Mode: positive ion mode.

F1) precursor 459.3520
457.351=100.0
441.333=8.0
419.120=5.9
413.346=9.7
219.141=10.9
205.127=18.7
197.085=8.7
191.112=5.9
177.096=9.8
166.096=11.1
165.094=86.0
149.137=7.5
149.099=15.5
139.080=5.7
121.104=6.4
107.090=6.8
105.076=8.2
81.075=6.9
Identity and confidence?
Tentative composition C29H47O4+. A better scan would help confirm this. Some main peaks are unassigned, so the spectrum may be mixed. tR 490 s.

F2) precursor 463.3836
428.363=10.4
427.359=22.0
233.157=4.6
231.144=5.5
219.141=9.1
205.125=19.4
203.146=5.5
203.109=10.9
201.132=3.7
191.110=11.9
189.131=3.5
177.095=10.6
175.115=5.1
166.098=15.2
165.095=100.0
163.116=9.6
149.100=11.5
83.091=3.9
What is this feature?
Tentative composition C29H51O4+. Another ion of the same compound would help confirm this. Some main peaks are unassigned, so the spectrum may be mixed. tR 501 s.

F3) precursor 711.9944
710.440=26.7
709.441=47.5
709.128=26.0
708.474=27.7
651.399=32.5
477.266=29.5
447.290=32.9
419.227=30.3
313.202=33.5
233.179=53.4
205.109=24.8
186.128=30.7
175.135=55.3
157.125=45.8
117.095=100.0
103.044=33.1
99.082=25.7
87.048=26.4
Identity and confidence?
Not annotated. tR 504 s.

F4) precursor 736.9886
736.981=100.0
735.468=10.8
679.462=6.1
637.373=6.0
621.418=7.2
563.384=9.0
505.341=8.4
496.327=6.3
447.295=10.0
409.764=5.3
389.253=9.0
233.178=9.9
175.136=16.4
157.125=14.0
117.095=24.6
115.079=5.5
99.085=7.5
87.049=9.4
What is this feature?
Not annotated. tR 505 s.

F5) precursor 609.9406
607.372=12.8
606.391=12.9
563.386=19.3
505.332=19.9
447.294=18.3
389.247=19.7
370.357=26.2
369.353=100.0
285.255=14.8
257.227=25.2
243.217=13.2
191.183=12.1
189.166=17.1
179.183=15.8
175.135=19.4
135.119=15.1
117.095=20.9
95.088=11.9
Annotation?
Unknown. tR 508 s.

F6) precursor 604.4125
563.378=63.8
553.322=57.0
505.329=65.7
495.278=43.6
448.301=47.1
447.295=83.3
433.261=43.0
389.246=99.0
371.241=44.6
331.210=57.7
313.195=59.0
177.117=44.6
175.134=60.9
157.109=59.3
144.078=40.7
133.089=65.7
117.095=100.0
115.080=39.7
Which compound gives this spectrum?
Tentative composition C28H62NO10S+. The call may need more than this one scan. tR 520 s.

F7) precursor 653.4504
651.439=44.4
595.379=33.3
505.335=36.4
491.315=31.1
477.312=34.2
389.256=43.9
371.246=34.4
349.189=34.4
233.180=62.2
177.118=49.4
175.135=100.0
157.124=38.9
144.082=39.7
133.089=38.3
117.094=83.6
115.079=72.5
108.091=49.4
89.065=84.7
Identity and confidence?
Unassigned. tR 525 s.

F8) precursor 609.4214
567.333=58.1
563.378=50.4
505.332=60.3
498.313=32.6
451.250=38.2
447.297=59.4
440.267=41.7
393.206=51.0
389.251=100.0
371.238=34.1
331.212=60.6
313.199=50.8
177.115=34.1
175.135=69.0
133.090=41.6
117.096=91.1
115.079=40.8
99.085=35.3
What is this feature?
Neutral losses: C2H6O to 563.378. tR 533 s.

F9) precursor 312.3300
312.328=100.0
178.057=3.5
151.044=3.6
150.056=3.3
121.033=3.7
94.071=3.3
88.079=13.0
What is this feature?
Tentative composition C20H42NO+. A better scan would help confirm this. tR 537 s.

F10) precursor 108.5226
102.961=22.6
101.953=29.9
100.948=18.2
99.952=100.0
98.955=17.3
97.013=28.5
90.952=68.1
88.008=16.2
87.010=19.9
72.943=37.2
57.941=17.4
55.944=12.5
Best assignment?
Likely inorganic or metal-containing ion. Confidence 0.80. tR 744 s.

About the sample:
Source: Mus musculus
Instrument: impact
Study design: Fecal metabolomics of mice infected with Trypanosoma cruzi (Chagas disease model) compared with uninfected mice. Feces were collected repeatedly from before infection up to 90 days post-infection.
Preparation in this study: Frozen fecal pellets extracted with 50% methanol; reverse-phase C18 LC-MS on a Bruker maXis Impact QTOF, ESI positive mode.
Sample metadata: health: Chagas disease (infected); method: LC-MS C18 positive ESI, maXis Impact; time: day 0 post-infection; material: feces; latitude and longitude as deposited: 32.84 N, 117.26 W; extract: 50% methanol; treatment: Trypanosoma cruzi infection (CL+Luc); infection phase: pre
Keywords: Chagas, fecal, Trypanosoma cruzi
